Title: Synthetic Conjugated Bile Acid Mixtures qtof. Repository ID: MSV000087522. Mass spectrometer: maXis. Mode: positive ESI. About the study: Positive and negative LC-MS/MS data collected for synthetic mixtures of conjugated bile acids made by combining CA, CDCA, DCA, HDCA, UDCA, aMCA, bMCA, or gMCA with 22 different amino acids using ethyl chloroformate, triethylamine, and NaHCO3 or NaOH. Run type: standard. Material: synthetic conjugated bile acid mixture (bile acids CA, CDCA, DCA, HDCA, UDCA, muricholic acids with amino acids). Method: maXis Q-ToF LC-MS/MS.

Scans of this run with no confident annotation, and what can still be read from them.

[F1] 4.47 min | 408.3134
100.0760:41[C5H10NO+] 133.1009:37[C10H13+] 147.1184:83[C11H15+] 159.1184:100[C12H15+] 160.1207:22 161.1345:81[C12H17+] 162.1377:22 173.1349:29 175.1160:23 175.1514:25 185.1329:32[C14H17+] 199.1507:56[C15H19+] 213.1673:28 227.1790:22 319.2451:39[C24H31+] 337.2547:88[C24H33O+] 354.2817:47[C24H36NO+] 355.2714:26
Result: C24H42NO4+; most likely C24H41NO4 as [M+H]+. No structure assigned. Confidence 0.80.
Possible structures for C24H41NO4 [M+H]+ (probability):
  0.13 CC(CCC(N)=O)C1CCC2C3C(O)C(O)C4CC(O)CCC4(C)C3CCC12C (in silico)
  0.04 CC(CCC(N)=O)C1CCC2C3C(O)CC4CC(O)CCC4(C)C3CC(O)C12C
  0.83 other

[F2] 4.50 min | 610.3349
111.0554:1 152.0735:2 181.0512:1[C9H9O4+] 183.0789:3[C11H12NaO+] 198.0771:6[C9H12NO4+] 219.1131:2 220.0609:10 337.2526:2 412.2816:4 413.2695:9 414.2688:2[C25H36NO4+] 431.2734:5 534.3282:2[C33H44NO5+] 552.3336:2 590.2817:1 592.3251:2[C33H47NNaO7+] 608.2862:3 610.3364:100[C33H49NNaO8+ (precursor)]
Result: Likely Ldopa-ca, CC(CCC(=O)NC(Cc1ccc(O)c(O)c1)C(=O)O)C1CCC2C3C(O)CC4CC(O)CCC4(C)C3CC(O)C12C or a close isomer (C33H49NO8, [M+Na]+). Likely class: Steroids and steroid derivatives. Confidence 0.85.
Possible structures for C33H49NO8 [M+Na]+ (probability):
  0.17 Ldopa-ca, CC(CCC(=O)NC(Cc1ccc(O)c(O)c1)C(=O)O)C1CCC2C3C(O)CC4CC(O)CCC4(C)C3CC(O)C12C
  0.05 LDOPA-gMCA, CC(CCC(=O)NC(Cc1ccc(O)c(O)c1)C(=O)O)C1CCC2C3C(O)C(O)C4CC(O)CCC4(C)C3CCC12C (in silico)
  0.78 other

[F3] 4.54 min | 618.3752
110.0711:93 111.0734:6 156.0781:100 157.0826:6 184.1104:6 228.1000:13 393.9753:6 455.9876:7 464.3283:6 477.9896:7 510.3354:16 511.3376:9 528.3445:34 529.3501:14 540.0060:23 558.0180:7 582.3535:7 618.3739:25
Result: Tentative formulas, best first: C33H52N3O8+ (73% of fragment height). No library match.

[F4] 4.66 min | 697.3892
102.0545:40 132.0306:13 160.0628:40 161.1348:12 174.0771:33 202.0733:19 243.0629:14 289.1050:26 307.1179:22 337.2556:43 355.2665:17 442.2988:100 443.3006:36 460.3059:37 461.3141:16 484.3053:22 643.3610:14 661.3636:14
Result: Losses from the precursor: 3 H2O to 643.3610. Fragments with one fitting formula: 102.0545 C4H8NO2+. Formula: undetermined. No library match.

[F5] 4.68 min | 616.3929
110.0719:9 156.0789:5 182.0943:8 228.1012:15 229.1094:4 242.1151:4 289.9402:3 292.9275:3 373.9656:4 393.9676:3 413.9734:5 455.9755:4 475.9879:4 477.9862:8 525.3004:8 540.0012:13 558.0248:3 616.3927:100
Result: Ion formula C32H55N3NaO7+; adduct and structure open. This ion alone may not settle the call.

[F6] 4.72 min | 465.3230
121.1029:17[C9H13+] 133.1053:17 145.1028:27[C11H13+] 147.1196:17 149.1320:17[C11H17+] 159.1184:19[C12H15+] 161.1342:48[C12H17+] 175.1513:27 199.1528:32 239.1804:21[C18H23+] 241.1620:26 319.2462:43[C24H31+] 337.2546:100[C24H33O+] 338.2581:48 355.2667:26[C24H35O2+] 356.2781:17 429.3012:33[C27H41O4+] 430.3060:24
Result: Tentative composition C27H45O6+. Likely class: Steroids and steroid derivatives. Confidence 0.86.

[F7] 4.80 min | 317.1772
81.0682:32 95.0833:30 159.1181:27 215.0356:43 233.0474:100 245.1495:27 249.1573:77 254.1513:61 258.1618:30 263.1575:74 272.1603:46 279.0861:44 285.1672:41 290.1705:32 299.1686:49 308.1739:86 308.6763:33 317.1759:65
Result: Losses from the precursor: H2O to 299.1686. Fragments with one fitting formula: 159.1181 C12H15+. Formula: undetermined. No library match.

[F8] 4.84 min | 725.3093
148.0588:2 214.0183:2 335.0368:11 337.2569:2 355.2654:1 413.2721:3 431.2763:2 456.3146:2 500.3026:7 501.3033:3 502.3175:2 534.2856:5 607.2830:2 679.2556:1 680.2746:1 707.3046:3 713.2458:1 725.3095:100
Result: Losses from the precursor: H2O to 707.3046. Tentative formulas, best first: C29H49N4O17+ (96% of fragment height). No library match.

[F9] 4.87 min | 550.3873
115.0869:20[C5H11N2O+] 116.0703:50[C5H10NO2+] 156.0805:23[C11H10N+] 159.0778:71[C6H11N2O3+] 159.1173:15[C12H15+] 161.1333:19[C12H17+] 162.0776:100[C6H12NO4+] 175.1479:15[C13H19+] 201.1657:23[C15H21+] 211.1485:14[C16H19+] 321.2588:16 337.2550:31 338.2568:15 339.2704:37[C24H35O+] 471.3627:13[C29H47N2O3+] 497.3389:67[C30H45N2O4+] 498.3343:35[C29H44N3O4+] 516.3323:14
Result: Likely Citrulline-UDCA, CC(CCC(=O)NC(CCCNC(N)=O)C(=O)O)C1CCC2C3C(O)CC4CC(O)CCC4(C)C3CCC12C or a close isomer (C30H51N3O6, [M+H]+). Confidence 0.78.
Possible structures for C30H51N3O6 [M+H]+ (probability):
  0.10 Citrulline-UDCA, CC(CCC(=O)NC(CCCNC(N)=O)C(=O)O)C1CCC2C3C(O)CC4CC(O)CCC4(C)C3CCC12C
  0.90 other

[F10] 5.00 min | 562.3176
104.0528:1[C4H10NS+] 110.0709:1 130.0519:1 133.0313:1[C5H9O2S+] 150.0591:3[C5H12NO2S+] 155.0148:1 158.0836:2 172.0416:4[C5H11NNaO2S+] 176.0938:3[C7H14NO4+] 337.2529:2 412.2840:1 413.2686:5 414.2706:2 431.2768:4 544.3082:2[C29H47NNaO5S+] 547.3849:2 560.2706:1 562.3174:100[C29H49NNaO6S+ (precursor)]
Result: Likely Met-CA, CSCCC(NC(=O)CCC(C)C1CCC2C3C(O)CC4CC(O)CCC4(C)C3CC(O)C12C)C(=O)O or a close isomer (C29H49NO6S, [M+Na]+). Confidence 0.87.

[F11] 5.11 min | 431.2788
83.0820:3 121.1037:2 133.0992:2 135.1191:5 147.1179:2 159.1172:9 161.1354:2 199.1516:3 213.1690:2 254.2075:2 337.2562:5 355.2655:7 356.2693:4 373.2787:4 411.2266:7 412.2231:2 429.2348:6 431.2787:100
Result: Tentative composition C24H40NaO5+.

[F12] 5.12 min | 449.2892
144.0955:17 159.1181:29[C12H15+] 161.1385:28 173.1356:17 201.1632:24 207.1373:18[C11H20NaO2+] 209.1539:26 227.1790:22 337.2527:46 355.2615:55[C22H36NaO2+] 356.2681:17 373.2758:32 393.2119:23 412.2261:18 429.2314:40 430.2392:18 431.2754:21 447.2427:100
Result: Tentative composition C24H42NaO6+. This ion alone may not settle the call. Confidence 0.69.

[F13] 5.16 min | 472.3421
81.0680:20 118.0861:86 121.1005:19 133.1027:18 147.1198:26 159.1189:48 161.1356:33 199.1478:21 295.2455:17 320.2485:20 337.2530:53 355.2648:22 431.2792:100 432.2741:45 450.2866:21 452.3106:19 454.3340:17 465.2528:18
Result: Ion formula C29H46NO4+; adduct and structure open.

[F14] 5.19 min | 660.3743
135.0439:4[C8H7O2+] 159.1189:4[C12H15+] 161.1352:4 207.0677:6[C11H11O4+] 224.0946:57[C11H14NO4+] 225.0971:8 253.0720:2 270.1002:100[C12H16NO6+] 271.1033:15 272.1076:2 319.2443:10[C24H31+] 337.2547:13[C24H33O+] 338.2562:4 352.1425:3 355.2676:6[C24H35O2+] 606.3453:4 624.3518:7[C36H50NO8+] 625.3499:4
Result: C36H54NO10+; most likely C36H53NO10 as [M+H]+. No structure assigned. Confidence 0.75.

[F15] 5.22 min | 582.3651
102.0526:14 146.0479:8 156.0671:16[C7H10NO3+] 159.1183:8[C12H15+] 192.0881:9[C7H14NO5+] 224.0917:8[C11H14NO4+] 270.1008:13 295.2417:9[C22H31+] 337.2592:19[C17H37O6+] 355.2649:10[C24H35O2+] 438.2979:16 456.3130:100[C28H42NO4+] 457.3137:26 458.3137:8[C24H44NO7+] 474.3203:25 475.3264:17[C25H47O8+] 492.3360:15[C28H46NO6+] 528.3379:8[C31H46NO6+]
Result: Tentative composition C31H52NO9+. Confidence 0.52.

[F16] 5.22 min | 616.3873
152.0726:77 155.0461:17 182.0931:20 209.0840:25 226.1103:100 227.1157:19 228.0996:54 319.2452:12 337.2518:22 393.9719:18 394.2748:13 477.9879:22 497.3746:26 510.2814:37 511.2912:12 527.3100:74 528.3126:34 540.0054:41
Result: Fragments with one fitting formula: 152.0726 C8H10NO2+. Formula: undetermined. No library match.

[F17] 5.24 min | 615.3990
135.0483:5 152.0715:30[C8H10NO2+] 155.0422:7 156.0466:5 195.1147:5 209.0841:6 226.1097:50[C11H16NO4+] 227.1113:8 228.1001:17[C12H15NNaO2+] 309.2734:5 412.2929:11 438.2982:6[C26H41NNaO3+] 497.3682:5[C32H49O4+] 510.2834:12 511.2852:11 527.3114:38[C28H44N2NaO6+] 528.3152:22 615.3987:100[C33H56N2NaO7+ (precursor)]
Result: Tentative composition C33H56N2NaO7+. This ion alone may not settle the call. Confidence 0.72.

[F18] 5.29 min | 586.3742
136.0766:51[C8H10NO+] 137.0606:13[C8H9O2+] 147.1181:5[C11H15+] 148.0434:28 159.1178:11[C12H15+] 161.1336:9[C12H17+] 177.0218:5 179.0727:37 180.0775:5 194.0505:100 195.0532:10 196.0991:74[C10H14NO3+] 197.1018:10 319.2443:16[C24H31+] 337.2551:24[C24H33O+] 338.2580:8 355.2640:9[C24H35O2+] 548.2999:6
Result: C34H52NO7+; most likely C34H51NO7 as [M+H]+. No structure assigned. Confidence 0.94.
Possible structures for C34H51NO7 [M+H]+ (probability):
  0.19 COC(=O)C(Cc1ccc(O)cc1)NC(=O)CCC(C)C1CCC2C3C(O)C(O)C4CC(O)CCC4(C)C3CCC12C (in silico)
  0.81 other

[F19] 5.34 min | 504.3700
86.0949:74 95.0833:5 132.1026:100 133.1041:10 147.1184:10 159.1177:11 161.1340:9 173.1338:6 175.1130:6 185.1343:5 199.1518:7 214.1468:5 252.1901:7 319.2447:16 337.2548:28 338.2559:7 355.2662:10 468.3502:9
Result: C30H50NO5+; most likely C30H49NO5 as [M+H]+. No structure assigned.

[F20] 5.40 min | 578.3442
120.0825:2[C8H10N+] 121.0808:1 159.0940:2 161.1346:1[C12H17+] 166.0884:3[C9H12NO2+] 188.0711:13[C11H10NO2+] 189.0768:1 199.1500:1[C15H19+] 205.0992:4 337.2599:1[C17H37O6+] 338.2575:1[C16H36NO6+] 412.2832:3[C24H39NNaO3+] 413.2699:5 414.2711:2 431.2756:3 432.2772:1 560.3347:2[C33H47NNaO5+] 578.3451:100[C33H49NNaO6+ (precursor)]
Result: Tentative composition C33H49NNaO6+. A better scan would help confirm this. Confidence 0.78.

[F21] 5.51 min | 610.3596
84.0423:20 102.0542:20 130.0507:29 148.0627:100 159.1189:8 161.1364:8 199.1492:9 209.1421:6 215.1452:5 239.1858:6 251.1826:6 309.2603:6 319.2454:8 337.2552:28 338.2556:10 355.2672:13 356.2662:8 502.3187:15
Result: Fragments with one fitting formula: 159.1189 C12H15+, 130.0507 C5H8NO3+, 102.0542 C4H8NO2+. Formula: undetermined. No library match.

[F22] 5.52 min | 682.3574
111.0550:1 150.0607:2 174.0850:1 292.1394:1 295.0966:1 319.2448:1[C24H31+] 337.2542:3 564.3291:11 565.3303:4 566.3455:2 567.3404:2 590.2598:1 597.3458:1 622.3209:1 636.3087:1 664.3265:1 665.3530:2 682.3540:100[C36H53NNaO10+ (precursor)]
Result: Tentative composition C36H53NNaO10+. This ion alone may not settle the call. Confidence 0.72.

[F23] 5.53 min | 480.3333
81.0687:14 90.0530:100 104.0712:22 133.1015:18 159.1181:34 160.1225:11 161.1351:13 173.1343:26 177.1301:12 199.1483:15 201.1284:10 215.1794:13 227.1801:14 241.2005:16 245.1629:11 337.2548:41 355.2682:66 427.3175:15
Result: C27H46NO6+; most likely C27H45NO6 as [M+H]+. No structure assigned.

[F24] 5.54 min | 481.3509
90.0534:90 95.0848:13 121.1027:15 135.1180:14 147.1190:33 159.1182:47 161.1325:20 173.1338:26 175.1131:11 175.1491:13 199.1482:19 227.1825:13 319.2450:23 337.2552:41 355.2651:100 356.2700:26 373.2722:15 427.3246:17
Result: Ion formula C28H49O6+; adduct and structure open.

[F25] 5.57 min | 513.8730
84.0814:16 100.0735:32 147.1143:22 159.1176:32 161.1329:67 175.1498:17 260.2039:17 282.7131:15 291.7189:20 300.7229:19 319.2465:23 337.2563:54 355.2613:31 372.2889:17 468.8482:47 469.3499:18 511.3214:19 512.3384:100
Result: Fragments with one fitting formula: 161.1329 C12H17+, 159.1176 C12H15+, 84.0814 C5H10N+. Commonly read as 84.0814 (lysine or pipecolate immonium), though other structures fit. Formula: undetermined. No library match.
